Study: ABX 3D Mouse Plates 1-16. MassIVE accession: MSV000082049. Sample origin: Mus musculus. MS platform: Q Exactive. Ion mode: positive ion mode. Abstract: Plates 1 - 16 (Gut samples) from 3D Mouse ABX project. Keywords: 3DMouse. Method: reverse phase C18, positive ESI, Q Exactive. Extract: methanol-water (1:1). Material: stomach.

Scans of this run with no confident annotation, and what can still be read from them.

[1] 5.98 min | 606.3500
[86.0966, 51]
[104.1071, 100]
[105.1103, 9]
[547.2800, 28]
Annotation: Tentatively the lipid LPC 23:5 (C31H54NO7P, [M+Na]+).
Annotated peaks: 86.0966 C5H12N+; 104.1071 C5H14NO+; 547.2800 C28H45NaO7P+ loss of C3H9N

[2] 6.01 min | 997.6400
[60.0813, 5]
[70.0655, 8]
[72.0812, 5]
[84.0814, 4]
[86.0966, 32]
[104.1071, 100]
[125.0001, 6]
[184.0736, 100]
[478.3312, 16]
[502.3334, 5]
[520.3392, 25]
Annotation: By mass alone: 104.1071 C5H14NO+, 86.0966 C5H12N+, 70.0655 C4H8N+. Formula: undetermined. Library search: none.

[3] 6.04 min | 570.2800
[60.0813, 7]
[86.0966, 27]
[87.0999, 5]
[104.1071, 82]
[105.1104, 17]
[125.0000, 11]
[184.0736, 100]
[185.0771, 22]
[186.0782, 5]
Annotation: Tentatively the lipid LPS 22:6 (C28H44NO9P, [M+H]+).
Annotated peaks: 60.0813 C3H10N+; 86.0966 C5H12N+; 104.1071 C5H14NO+; 125.0000 C2H6O4P+; 184.0736 C5H15NO4P+

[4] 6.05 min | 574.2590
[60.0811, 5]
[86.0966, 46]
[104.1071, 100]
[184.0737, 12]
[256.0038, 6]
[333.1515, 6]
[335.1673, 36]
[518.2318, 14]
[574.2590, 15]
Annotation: Candidate ion formulas, none certain: C37H36NO5+ (79% of fragment height). Assuming C37H36NO5+: main product ions: 518.2318 C34H32NO4+, 104.1071 C5H14NO+, 86.0966 C5H12N+, 60.0811 C3H10N+. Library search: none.

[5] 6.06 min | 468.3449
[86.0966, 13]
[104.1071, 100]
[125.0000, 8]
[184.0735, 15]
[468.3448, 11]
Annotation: Likely the lipid LPC O-15:0 (C23H50NO6P, [M+H]+).
Annotated peaks: 86.0966 C5H12N+; 104.1071 C5H14NO+; 125.0000 C2H6O4P+; 184.0735 C5H15NO4P+; 468.3448 precursor

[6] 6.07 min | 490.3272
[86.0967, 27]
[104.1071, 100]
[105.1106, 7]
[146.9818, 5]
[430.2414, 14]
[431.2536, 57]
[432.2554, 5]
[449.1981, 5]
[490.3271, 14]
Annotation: Likely the lipid LPC O-15:0 (C23H50NO6P, [M+Na]+).
Annotated peaks: 86.0967 C5H12N+; 104.1071 C5H14NO+; 146.9818 C2H5NaO4P+; 431.2536 C20H41NaO6P+ loss of C3H9N; 490.3271 precursor

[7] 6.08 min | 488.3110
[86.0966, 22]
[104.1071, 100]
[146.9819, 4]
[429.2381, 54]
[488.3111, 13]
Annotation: C23H48NNaO6P+; most likely C23H48NO6P as [M+Na]+. No structure assigned. Likely class: Glycerophospholipids.
Annotated peaks: 86.0966 C5H12N+; 104.1071 C5H14NO+; 146.9819 C2H5NaO4P+; 429.2381 C20H39NaO6P+ loss of C3H9N; 488.3111 precursor

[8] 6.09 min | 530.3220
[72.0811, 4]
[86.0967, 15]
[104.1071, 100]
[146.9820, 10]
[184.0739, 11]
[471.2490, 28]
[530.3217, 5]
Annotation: Tentatively the lipid LPC 17:1 (C25H50NO7P, [M+Na]+).
Annotated peaks: 72.0811 C4H10N+; 86.0967 C5H12N+; 104.1071 C5H14NO+; 146.9820 C2H5NaO4P+; 471.2490 C22H41NaO7P+ loss of C3H9N; 530.3217 precursor

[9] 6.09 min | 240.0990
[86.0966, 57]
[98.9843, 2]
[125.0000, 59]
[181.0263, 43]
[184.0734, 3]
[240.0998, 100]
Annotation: Tentatively C[N+](C)(C)CCOP(=O)(O)OCCC=O or a related isomer (C8H19NO5P, [M]+). Likely class: Organic phosphoric acids and derivatives.
Ranked candidates: Glycero-3-phosphocholine, C[N+](C)(C)CCOP(=O)([O-])OCC(O)CO as [M+H-H2O]+, p=0.30; C[N+](C)(C)CCOP(=O)(O)OCCC=O as [M]+, p=0.21; C[N+](C)(C)CCOP(=O)([O-])OCC1CO1 as [M+H]+, p=0.06; 2-oxopropyl 2-(trimethylazaniumyl)ethyl phosphate, CC(=O)COP(=O)([O-])OCC[N+](C)(C)C as [M]+, p=0.06; not listed, p=0.37
Annotated peaks: 86.0966 C5H12N+; 98.9843 H4O4P+; 125.0000 C2H6O4P+; 181.0263 C5H10O5P+ loss of C3H9N; 184.0734 C5H15NO4P+ loss of C3H4O; 240.0998 precursor

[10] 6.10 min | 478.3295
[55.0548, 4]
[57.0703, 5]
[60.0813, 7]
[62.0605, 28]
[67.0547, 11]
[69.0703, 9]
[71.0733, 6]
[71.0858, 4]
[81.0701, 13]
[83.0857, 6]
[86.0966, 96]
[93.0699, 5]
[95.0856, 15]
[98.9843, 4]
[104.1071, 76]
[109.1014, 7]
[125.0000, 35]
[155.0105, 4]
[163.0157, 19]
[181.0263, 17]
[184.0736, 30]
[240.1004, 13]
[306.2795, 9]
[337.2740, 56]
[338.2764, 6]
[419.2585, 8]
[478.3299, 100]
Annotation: Likely the lipid LPC 16:0 (C24H50NO7P, [M+H-H2O]+).
Annotated peaks: 55.0548 C4H7+; 57.0703 C4H9+; 60.0813 C3H10N+; 62.0605 C2H8NO+; 67.0547 C5H7+; 69.0703 C5H9+; 71.0858 C5H11+; 81.0701 C6H9+; 83.0857 C6H11+; 86.0966 C5H12N+; 93.0699 C7H9+; 95.0856 C7H11+; 98.9843 H4O4P+; 104.1071 C5H14NO+; 109.1014 C8H13+; 125.0000 C2H6O4P+; 155.0105 C3H8O5P+; 163.0157 C5H8O4P+; 181.0263 C5H10O5P+; 184.0736 C5H15NO4P+; 240.1004 C8H19NO5P+; 306.2795 C20H36NO+; 337.2740 C21H37O3+; 478.3299 precursor

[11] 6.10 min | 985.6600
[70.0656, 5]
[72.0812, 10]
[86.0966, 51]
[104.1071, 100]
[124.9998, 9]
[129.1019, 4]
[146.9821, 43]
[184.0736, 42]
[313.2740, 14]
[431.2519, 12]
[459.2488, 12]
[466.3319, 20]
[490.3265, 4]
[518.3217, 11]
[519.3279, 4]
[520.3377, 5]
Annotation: By mass alone: 104.1071 C5H14NO+, 86.0966 C5H12N+, 72.0812 C4H10N+, 70.0656 C4H8N+. Formula: undetermined. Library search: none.

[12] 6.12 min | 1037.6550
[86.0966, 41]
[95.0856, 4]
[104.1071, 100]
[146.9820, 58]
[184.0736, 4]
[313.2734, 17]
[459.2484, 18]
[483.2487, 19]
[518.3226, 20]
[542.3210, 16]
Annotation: Tentatively the lipid LPC 17:1 or its isomer PC O-17:1 (C25H50NO7P, [2M+Na]+). Another ion of the same compound would help confirm this.
Annotated peaks: 86.0966 C5H12N+; 95.0856 C7H11+; 104.1071 C5H14NO+; 146.9820 C2H5NaO4P+; 313.2734 C19H37O3+; 518.3226 C24H50NNaO7P+

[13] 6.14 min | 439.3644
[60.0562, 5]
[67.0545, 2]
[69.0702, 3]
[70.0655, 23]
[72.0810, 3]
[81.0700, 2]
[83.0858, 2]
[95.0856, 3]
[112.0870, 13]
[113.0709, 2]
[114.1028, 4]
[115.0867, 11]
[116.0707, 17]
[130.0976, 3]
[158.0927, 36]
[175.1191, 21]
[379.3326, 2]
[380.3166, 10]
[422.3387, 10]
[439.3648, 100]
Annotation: Tentatively the lipid FA 18:1 amide of arginine (C24H46N4O3, [M+H]+).
Annotated peaks: 67.0545 C5H7+; 69.0702 C5H9+; 70.0655 C4H8N+; 72.0810 C4H10N+; 81.0700 C6H9+; 83.0858 C6H11+; 95.0856 C7H11+; 112.0870 C5H10N3+; 113.0709 C5H9N2O+; 114.1028 C5H12N3+; 115.0867 C5H11N2O+; 116.0707 C5H10NO2+; 130.0976 C5H12N3O+; 158.0927 C6H12N3O2+; 175.1191 C6H15N4O2+; 379.3326 C23H43N2O2+ loss of CH4N2O; 380.3166 C23H42NO3+ loss of CH5N3; 422.3387 C24H44N3O3+ loss of NH3; 439.3648 precursor

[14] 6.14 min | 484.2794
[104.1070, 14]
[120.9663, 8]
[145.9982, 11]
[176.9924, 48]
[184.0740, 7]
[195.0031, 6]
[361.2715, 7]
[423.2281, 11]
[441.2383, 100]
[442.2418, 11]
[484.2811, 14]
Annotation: Tentatively the lipid LPE O-18:3 (C23H44NO6P, [M+Na]+).
Annotated peaks: 104.1070 C5H14NO+; 145.9982 C2H6NNaO3P+; 176.9924 C3H7NaO5P+; 195.0031 C3H9NaO6P+; 361.2715 C21H38NaO3+; 423.2281 C21H37NaO5P+ loss of C2H7NO; 441.2383 C21H39NaO6P+ loss of C2H5N; 484.2811 precursor

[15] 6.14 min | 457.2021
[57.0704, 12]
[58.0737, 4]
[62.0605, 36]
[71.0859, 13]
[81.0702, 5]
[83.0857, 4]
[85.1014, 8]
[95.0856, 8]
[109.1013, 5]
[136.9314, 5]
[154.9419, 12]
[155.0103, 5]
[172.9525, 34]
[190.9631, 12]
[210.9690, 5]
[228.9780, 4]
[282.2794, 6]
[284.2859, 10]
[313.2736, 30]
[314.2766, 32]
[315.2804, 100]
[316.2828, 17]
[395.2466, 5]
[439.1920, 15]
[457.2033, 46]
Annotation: Neutral losses: H2O to 439.1920. By mass alone: 95.0856 C7H11+, 85.1014 C6H13+, 81.0702 C6H9+, 71.0859 C5H11+, 62.0605 C2H8NO+, 57.0704 C4H9+. Formula: undetermined. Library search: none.

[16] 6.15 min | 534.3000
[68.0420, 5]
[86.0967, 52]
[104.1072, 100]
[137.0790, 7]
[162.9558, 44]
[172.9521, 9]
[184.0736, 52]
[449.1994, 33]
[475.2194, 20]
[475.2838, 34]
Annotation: By mass alone: 104.1072 C5H14NO+, 86.0967 C5H12N+. Formula: undetermined. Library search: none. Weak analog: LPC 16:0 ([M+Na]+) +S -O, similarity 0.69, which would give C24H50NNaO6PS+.

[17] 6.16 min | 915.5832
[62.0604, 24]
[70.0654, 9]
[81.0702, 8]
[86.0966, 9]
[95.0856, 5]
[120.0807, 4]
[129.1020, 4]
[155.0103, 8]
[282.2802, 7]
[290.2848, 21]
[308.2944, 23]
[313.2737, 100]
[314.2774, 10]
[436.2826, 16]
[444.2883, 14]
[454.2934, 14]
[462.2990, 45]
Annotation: By mass alone: 86.0966 C5H12N+, 81.0702 C6H9+, 70.0654 C4H8N+, 62.0604 C2H8NO+. Formula: undetermined. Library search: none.

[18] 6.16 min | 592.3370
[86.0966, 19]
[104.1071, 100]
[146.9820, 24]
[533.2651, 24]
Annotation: Tentatively the lipid LPC 22:5 (C30H52NO7P, [M+Na]+).
Annotated peaks: 86.0966 C5H12N+; 104.1071 C5H14NO+; 146.9820 C2H5NaO4P+; 533.2651 C27H43NaO7P+ loss of C3H9N

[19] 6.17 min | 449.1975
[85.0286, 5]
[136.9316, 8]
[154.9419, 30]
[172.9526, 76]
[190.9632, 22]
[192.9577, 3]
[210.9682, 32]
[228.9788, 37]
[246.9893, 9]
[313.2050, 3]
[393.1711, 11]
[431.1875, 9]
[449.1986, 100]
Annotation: Neutral losses: H2O to 431.1875. By mass alone: 85.0286 C4H5O2+. Formula: undetermined. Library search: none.
